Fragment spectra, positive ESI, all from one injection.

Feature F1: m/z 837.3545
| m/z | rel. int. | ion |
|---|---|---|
| 166.086 | 15 | C9H12NO2+ |
| 204.065 | 22 | C11H10NO3+ |
| 269.129 | 10 | C16H17N2O2+ |
| 273.123 | 6 | C15H17N2O3+ |
| 285.123 | 3 |  |
| 287.139 | 13 | C16H19N2O3+ |
| 299.139 | 5 | C17H19N2O3+ |
| 315.134 | 3 |  |
| 325.118 | 22 | C18H17N2O4+ |
| 341.113 | 5 | C18H17N2O5+ |
| 343.128 | 4 |  |
| 353.113 | 7 | C19H17N2O5+ |
| 355.130 | 5 | C19H19N2O5+ |
| 357.145 | 16 | C19H21N2O5+ |
| 367.129 | 16 | C20H19N2O5+ |
| 446.171 | 19 | C25H24N3O5+ |
| 458.171 | 48 | C26H24N3O5+ |
| 460.187 | 4 |  |
| 478.197 | 4 | C26H28N3O6+ |
| 487.171 | 9 | C24H27N2O9+ |
| 488.182 | 19 | C27H26N3O6+ |
| 490.196 | 14 | C27H28N3O6+ |
| 506.192 | 11 | C27H28N3O7+ |
| 520.208 | 13 | C28H30N3O7+ |
| 565.243 | 4 |  |
| 569.241 | 8 |  |
| 593.238 | 9 |  |
| 611.250 | 100 |  |
| 642.266 | 6 | C32H40N3O11+ loss of C10H13NO3 |
| 643.275 | 14 | C34H43O12+ loss of C8H10N4O2 |
| 650.236 | 6 | C33H36N3O11+ loss of C9H17NO3 |
| 682.260 | 56 | C34H40N3O12+ loss of C8H13NO2 |
| 683.269 | 6 |  |
| 714.290 | 6 |  |
| 715.295 | 4 |  |
| 773.301 | 18 |  |
ID: Tentative composition C42H53N4O14+. Estimated probability 0.69. RT = 320 s

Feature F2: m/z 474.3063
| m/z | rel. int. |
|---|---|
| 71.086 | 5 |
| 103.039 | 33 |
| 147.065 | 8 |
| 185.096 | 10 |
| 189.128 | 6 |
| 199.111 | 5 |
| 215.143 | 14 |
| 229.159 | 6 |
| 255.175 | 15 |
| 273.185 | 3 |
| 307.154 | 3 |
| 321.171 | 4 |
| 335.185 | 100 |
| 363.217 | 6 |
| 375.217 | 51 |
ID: Fragments with one fitting formula: 147.065 C6H11O4+, 103.039 C4H7O3+. RT = 309 s

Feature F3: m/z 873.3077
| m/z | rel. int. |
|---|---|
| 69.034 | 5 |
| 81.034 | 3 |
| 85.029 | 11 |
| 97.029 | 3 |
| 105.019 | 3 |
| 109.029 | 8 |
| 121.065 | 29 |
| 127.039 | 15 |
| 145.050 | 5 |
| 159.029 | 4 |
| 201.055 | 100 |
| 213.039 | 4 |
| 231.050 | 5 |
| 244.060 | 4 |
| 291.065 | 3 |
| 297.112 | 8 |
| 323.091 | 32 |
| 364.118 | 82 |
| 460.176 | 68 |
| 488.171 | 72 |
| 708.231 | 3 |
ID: Fragments with one fitting formula: 127.039 C6H7O3+, 121.065 C8H9O+, 109.029 C6H5O2+, 85.029 C4H5O2+. RT = 314 s

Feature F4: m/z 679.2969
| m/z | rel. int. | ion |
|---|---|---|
| 138.092 | 8 | C8H12NO+ |
| 150.092 | 5 | C9H12NO+ |
| 166.086 | 48 | C9H12NO2+ |
| 204.066 | 22 | C11H10NO3+ |
| 273.123 | 5 | C15H17N2O3+ |
| 287.139 | 6 | C16H19N2O3+ |
| 297.123 | 11 | C17H17N2O3+ |
| 299.139 | 24 | C17H19N2O3+ |
| 311.139 | 7 | C18H19N2O3+ |
| 315.134 | 42 | C17H19N2O4+ |
| 325.118 | 41 | C18H17N2O4+ |
| 327.133 | 4 | C18H19N2O4+ |
| 337.118 | 91 | C19H17N2O4+ |
| 339.135 | 5 | C19H19N2O4+ |
| 341.113 | 5 | C18H17N2O5+ |
| 343.128 | 4 |  |
| 357.145 | 11 | C19H21N2O5+ |
| 369.144 | 9 | C20H21N2O5+ |
| 373.140 | 4 | C19H21N2O6+ |
| 401.134 | 9 | C20H21N2O7+ |
| 446.207 | 5 | C26H28N3O4+ |
| 449.191 | 5 | C22H29N2O8+ |
| 450.203 | 10 | C25H28N3O5+ |
| 458.172 | 6 | C26H24N3O5+ |
| 462.202 | 11 | C26H28N3O5+ |
| 464.221 | 62 |  |
| 472.187 | 7 | C27H26N3O5+ |
| 476.182 | 9 | C26H26N3O6+ |
| 490.197 | 100 | C27H28N3O6+ loss of C8H15NO4 |
| 492.215 | 6 |  |
| 508.208 | 7 | C27H30N3O7+ loss of C8H13NO3 |
| 522.224 | 42 | C28H32N3O7+ loss of C7H11NO3 |
| 611.252 | 9 | C34H35N4O7+ loss of CH8O3 |
| 629.262 | 7 | C34H37N4O8+ loss of CH6O2 |
| 647.271 | 22 | C34H39N4O9+ loss of CH4O |
| 679.296 | 4 | C35H43N4O10+ (precursor) |
ID: [M+H]+ of C35H42N4O10; best candidate, uncertain: Hv-NCC-1, COC(=O)C1C(=O)c2c([nH]c(Cc3[nH]c(C=O)c(C)c3CCO)c2C)C1c1[nH]c(CC2NC(=O)C(C(O)CO)=C2C)c(C)c1CCC(=O)O. Likely class: Tetrapyrroles and derivatives. Estimated probability 0.54. RT = 308 s.
Ranked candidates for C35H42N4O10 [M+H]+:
- Hv-NCC-1, COC(=O)C1C(=O)c2c([nH]c(Cc3[nH]c(C=O)c(C)c3CCO)c2C)C1c1[nH]c(CC2NC(=O)C(C(O)CO)=C2C)c(C)c1CCC(=O)O (0.54)
- not listed (0.46)

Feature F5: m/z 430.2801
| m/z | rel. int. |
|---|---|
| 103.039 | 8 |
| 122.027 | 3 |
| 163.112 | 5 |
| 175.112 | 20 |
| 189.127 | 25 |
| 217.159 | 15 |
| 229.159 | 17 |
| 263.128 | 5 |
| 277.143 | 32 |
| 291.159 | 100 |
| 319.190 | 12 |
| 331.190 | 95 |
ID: Tentative formulas, best first: C22H40NO7+ (score 0.63, explains 63%). If C22H40NO7+: fragment formulas: 331.190 C20H27O4+, 319.190 C19H27O4+, 229.159 C16H21O+, 217.159 C15H21O+, 189.127 C13H17O+, 175.112 C12H15O+, 163.112 C11H15O+, 103.039 C4H7O3+. RT = 307 s

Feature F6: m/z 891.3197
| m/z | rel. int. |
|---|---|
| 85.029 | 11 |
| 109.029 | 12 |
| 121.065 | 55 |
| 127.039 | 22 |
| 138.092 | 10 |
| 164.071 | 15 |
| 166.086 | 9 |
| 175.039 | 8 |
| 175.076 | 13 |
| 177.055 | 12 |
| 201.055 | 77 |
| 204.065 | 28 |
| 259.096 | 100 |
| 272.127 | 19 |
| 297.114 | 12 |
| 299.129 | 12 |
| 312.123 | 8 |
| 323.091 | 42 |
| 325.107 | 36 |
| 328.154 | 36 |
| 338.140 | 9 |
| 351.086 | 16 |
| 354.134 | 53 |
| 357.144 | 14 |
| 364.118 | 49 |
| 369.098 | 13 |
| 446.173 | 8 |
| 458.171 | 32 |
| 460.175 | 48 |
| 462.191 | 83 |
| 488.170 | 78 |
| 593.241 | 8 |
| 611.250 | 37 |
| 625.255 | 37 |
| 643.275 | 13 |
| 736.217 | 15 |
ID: Fragments with one fitting formula: 166.086 C9H12NO2+, 138.092 C8H12NO+, 127.039 C6H7O3+, 121.065 C8H9O+, 109.029 C6H5O2+, 85.029 C4H5O2+. RT = 316 s

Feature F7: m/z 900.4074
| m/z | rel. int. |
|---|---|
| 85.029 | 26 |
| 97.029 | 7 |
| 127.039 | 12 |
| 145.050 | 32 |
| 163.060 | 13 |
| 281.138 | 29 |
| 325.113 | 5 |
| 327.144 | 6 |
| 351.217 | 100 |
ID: Fragments with one fitting formula: 145.050 C6H9O4+, 127.039 C6H7O3+, 97.029 C5H5O2+, 85.029 C4H5O2+. RT = 311 s

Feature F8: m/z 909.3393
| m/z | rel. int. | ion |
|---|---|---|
| 82.882 | 3 |  |
| 138.092 | 5 | C8H12NO+ |
| 166.086 | 45 | C9H12NO2+ |
| 204.066 | 17 | C11H10NO3+ |
| 247.144 | 4 | C14H19N2O2+ |
| 269.129 | 3 |  |
| 273.125 | 6 |  |
| 287.139 | 7 | C16H19N2O3+ |
| 309.121 | 4 |  |
| 313.118 | 3 |  |
| 325.117 | 13 | C15H19NO7+• |
| 341.112 | 17 |  |
| 353.114 | 10 | C19H17N2O5+ |
| 357.145 | 15 | C19H21N2O5+ |
| 373.142 | 10 | C22H19N3O3+• |
| 385.142 | 8 |  |
| 440.167 | 4 |  |
| 446.173 | 9 |  |
| 458.171 | 29 | C26H24N3O5+ |
| 465.192 | 11 |  |
| 478.197 | 6 | C26H28N3O6+ |
| 488.182 | 11 | C27H26N3O6+ |
| 490.197 | 5 | C27H28N3O6+ |
| 506.192 | 100 | C27H28N3O7+ |
| 538.219 | 48 | C28H32N3O8+ |
| 565.252 | 4 |  |
| 573.173 | 9 | C27H29N2O12+ |
| 593.239 | 7 |  |
| 611.249 | 58 |  |
| 643.278 | 5 | C35H39N4O8+ |
| 661.199 | 8 | C29H33N4O14+ |
| 745.888 | 5 |  |
| 746.002 | 4 |  |
| 789.110 | 3 |  |
| 859.303 | 12 | C43H47N4O15+ loss of CH6O2 |
| 881.019 | 3 |  |
ID: Tentative composition C44H53N4O17+. Another ion of the same compound would help confirm this. Estimated probability 0.83. RT = 314 s

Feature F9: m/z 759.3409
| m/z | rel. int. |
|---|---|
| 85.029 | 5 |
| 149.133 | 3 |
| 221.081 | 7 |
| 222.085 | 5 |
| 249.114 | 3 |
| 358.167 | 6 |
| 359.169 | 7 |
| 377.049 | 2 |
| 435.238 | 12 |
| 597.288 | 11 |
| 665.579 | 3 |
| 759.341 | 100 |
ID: Precursor loses C6H10O5 to 597.288. Fragments with one fitting formula: 85.029 C4H5O2+. RT = 317 s

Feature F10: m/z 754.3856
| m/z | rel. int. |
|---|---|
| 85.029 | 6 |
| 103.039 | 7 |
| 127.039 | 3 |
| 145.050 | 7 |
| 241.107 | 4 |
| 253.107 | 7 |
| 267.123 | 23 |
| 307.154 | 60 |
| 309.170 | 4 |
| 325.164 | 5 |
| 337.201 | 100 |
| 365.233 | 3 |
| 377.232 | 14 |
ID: Tentative formulas, best first: C34H60NO17+ (score 0.76, explains 100%). The first would be C34H56O17 as [M+NH4]+. If C34H60NO17+: main product ions: 377.232 C22H33O5+, 337.201 C19H29O5+, 325.164 C17H25O6+, 309.170 C17H25O5+, 307.154 C17H23O5+, 267.123 C14H19O5+, 253.107 C13H17O5+, 241.107 C12H17O5+, 145.050 C6H9O4+, 103.039 C4H7O3+, 85.029 C4H5O2+. RT = 316 s

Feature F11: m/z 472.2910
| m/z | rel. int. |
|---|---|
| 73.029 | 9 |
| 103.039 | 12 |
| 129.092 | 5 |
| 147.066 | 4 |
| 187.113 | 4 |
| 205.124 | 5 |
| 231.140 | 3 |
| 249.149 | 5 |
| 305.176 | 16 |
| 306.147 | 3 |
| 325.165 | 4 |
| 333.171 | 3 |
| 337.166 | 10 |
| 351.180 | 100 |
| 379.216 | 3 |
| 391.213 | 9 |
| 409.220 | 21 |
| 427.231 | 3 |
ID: The ion is C24H42NO8+. A better scan would help confirm this. Some main peaks are unassigned, so the spectrum may be mixed. RT = 312 s

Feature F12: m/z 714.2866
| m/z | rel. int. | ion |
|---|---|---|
| 136.076 | 5 | C8H10NO+ |
| 138.091 | 3 |  |
| 150.091 | 6 | C9H12NO+ |
| 166.086 | 30 | C9H12NO2+ |
| 255.113 | 4 | C15H15N2O2+ |
| 325.118 | 5 | C18H17N2O4+ |
| 335.102 | 9 | C19H15N2O4+ |
| 337.118 | 7 | C19H17N2O4+ |
| 339.134 | 8 | C19H19N2O4+ |
| 341.113 | 14 | C18H17N2O5+ |
| 353.113 | 34 | C19H17N2O5+ |
| 354.121 | 7 |  |
| 355.129 | 33 | C19H19N2O5+ |
| 367.129 | 83 | C20H19N2O5+ |
| 460.187 | 14 | C26H26N3O5+ |
| 470.169 | 3 |  |
| 478.197 | 4 |  |
| 488.182 | 72 | C27H26N3O6+ |
| 492.213 | 4 | C27H30N3O6+ |
| 502.197 | 4 | C28H28N3O6+ |
| 506.192 | 34 | C27H28N3O7+ |
| 520.208 | 55 | C28H30N3O7+ loss of C7H14O6 |
| 534.186 | 3 |  |
| 622.238 | 3 |  |
| 650.234 | 16 | C33H36N3O11+ loss of C2H8O2 |
| 682.260 | 100 | C34H40N3O12+ loss of CH4O |
ID: Ion C35H44N3O13+, likely [M+H]+ of C35H43N3O13; structure open. Estimated probability 0.77. RT = 319 s

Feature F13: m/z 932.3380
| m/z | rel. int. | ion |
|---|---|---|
| 121.065 | 28 | C8H9O+ |
| 137.060 | 5 | C8H9O2+ |
| 164.071 | 4 |  |
| 175.076 | 5 | C11H11O2+ |
| 201.055 | 47 |  |
| 265.086 | 4 |  |
| 272.128 | 23 |  |
| 291.065 | 7 |  |
| 297.112 | 11 |  |
| 299.127 | 6 |  |
| 313.085 | 34 | C13H17N2O5S+ |
| 323.091 | 26 |  |
| 325.107 | 38 |  |
| 338.138 | 6 |  |
| 354.133 | 4 |  |
| 364.118 | 20 |  |
| 442.129 | 12 |  |
| 460.175 | 55 |  |
| 462.191 | 100 |  |
| 488.170 | 100 |  |
| 625.255 | 12 |  |
ID: Ion C46H54N5O14S+, likely [M+H]+ of C46H53N5O14S; structure open. Estimated probability 0.75. RT = 308 s.
Ranked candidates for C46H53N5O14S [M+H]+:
- COc1cc(C(SCC(NC(=O)CCC(N)C(=O)O)C(=O)NCC(=O)O)C2C(=O)N(CCc3ccc(O)cc3)C(c3ccc(O)c(OC)c3)C2C(=O)NCCc2ccc(O)cc2)ccc1O (in silico) (0.06)
- COc1cc(C=C(C(=O)NCCc2ccc(O)cc2)C(C(=O)NCCc2ccc(O)cc2)C(SCC(NC(=O)CCC(N)C(=O)O)C(=O)NCC(=O)O)c2ccc(O)c(OC)c2)ccc1O (in silico) (0.05)
- not listed (0.89)

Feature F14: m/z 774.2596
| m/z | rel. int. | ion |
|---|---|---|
| 85.029 | 6 | C4H5O2+ |
| 103.040 | 4 | C4H7O3+ |
| 121.065 | 5 | C8H9O+ |
| 133.028 | 3 |  |
| 137.060 | 4 | C8H9O2+ |
| 149.060 | 36 | C9H9O2+ |
| 153.055 | 26 | C8H9O3+ |
| 155.070 | 11 | C8H11O3+ |
| 163.075 | 7 | C10H11O2+ |
| 164.071 | 3 |  |
| 165.055 | 6 | C9H9O3+ |
| 177.055 | 6 | C10H9O3+ |
| 189.040 | 5 | C7H9O6+ |
| 191.070 | 45 | C11H11O3+ |
| 195.065 | 100 | C10H11O4+ |
| 197.081 | 50 | C10H13O4+ |
| 203.070 | 8 | C12H11O3+ |
| 215.070 | 4 | C13H11O3+ |
| 229.086 | 11 | C14H13O3+ |
| 233.081 | 16 | C13H13O4+ |
| 257.081 | 11 | C15H13O4+ |
| 275.091 | 5 | C15H15O5+ |
| 303.123 | 4 | C17H19O5+ |
| 312.123 | 8 | C18H18NO4+ |
| 345.133 | 53 | C19H21O6+ |
| 379.102 | 6 | C18H19O9+ |
| 508.198 | 7 | C28H30NO8+ |
ID: Tentative composition C37H44NO17+. Estimated probability 0.74. RT = 315 s

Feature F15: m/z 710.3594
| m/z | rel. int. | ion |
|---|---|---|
| 85.029 | 25 | C4H5O2+ |
| 97.029 | 6 | C5H5O2+ |
| 103.039 | 7 | C4H7O3+ |
| 127.039 | 13 | C6H7O3+ |
| 145.050 | 26 | C6H9O4+ |
| 161.096 | 9 | C11H13O+ |
| 163.060 | 8 | C6H11O5+ |
| 163.112 | 3 |  |
| 191.143 | 13 | C13H19O+ |
| 197.081 | 12 | C10H13O4+ |
| 209.081 | 9 | C11H13O4+ |
| 219.138 | 6 | C14H19O2+ |
| 223.096 | 36 | C12H15O4+ |
| 231.174 | 9 | C16H23O+ |
| 251.128 | 10 | C14H19O4+ |
| 263.128 | 59 | C15H19O4+ |
| 265.144 | 11 | C15H21O4+ |
| 279.159 | 4 | C16H23O4+ |
| 281.138 | 4 | C15H21O5+ |
| 293.175 | 100 | C17H25O4+ |
| 333.206 | 97 | C20H29O4+ |
| 335.222 | 16 | C20H31O4+ |
ID: Ion C32H56NO16+, likely [M+NH4]+ of C32H52O16; structure open. Estimated probability 0.85. RT = 310 s

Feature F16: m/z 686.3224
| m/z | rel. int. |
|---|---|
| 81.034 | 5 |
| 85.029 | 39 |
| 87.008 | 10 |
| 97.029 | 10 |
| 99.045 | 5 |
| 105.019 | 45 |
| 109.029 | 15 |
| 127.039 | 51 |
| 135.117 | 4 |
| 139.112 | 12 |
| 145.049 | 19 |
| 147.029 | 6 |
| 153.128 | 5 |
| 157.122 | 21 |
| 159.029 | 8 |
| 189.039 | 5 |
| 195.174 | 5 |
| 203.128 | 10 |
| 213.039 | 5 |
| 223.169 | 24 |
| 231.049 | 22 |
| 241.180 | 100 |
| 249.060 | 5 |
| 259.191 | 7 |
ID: Tentative formulas, best first: C42H44N3O6+ (score 0.16, explains 97%). Fragments with one fitting formula: 157.122 C9H17O2+, 153.128 C10H17O+, 145.049 C6H9O4+, 139.112 C9H15O+, 127.039 C6H7O3+, 109.029 C6H5O2+, 105.019 C3H5O4+, 99.045 C5H7O2+, 97.029 C5H5O2+, 87.008 C3H3O3+, 85.029 C4H5O2+. RT = 320 s

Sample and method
Study organism: Viridiplantae
Acquired on: Orbitrap Fusion
Study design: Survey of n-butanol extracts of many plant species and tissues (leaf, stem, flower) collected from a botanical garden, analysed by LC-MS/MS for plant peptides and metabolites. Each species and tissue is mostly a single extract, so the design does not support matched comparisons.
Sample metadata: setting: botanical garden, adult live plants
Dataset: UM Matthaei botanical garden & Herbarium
Keywords: Plant peptides
Repository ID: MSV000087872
